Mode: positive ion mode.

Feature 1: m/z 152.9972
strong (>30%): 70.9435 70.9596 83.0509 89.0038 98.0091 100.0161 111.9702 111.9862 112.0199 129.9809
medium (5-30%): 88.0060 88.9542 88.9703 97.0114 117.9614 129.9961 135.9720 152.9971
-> Neutral losses: NH3 to 135.9720, H2O + NH3 to 117.9614. Eluted at 951 s.

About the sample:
Source: Homo sapiens
Study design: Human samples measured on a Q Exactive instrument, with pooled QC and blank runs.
Method: Q Exactive
Project: data grenoble-08-06-2020-blabla
Repository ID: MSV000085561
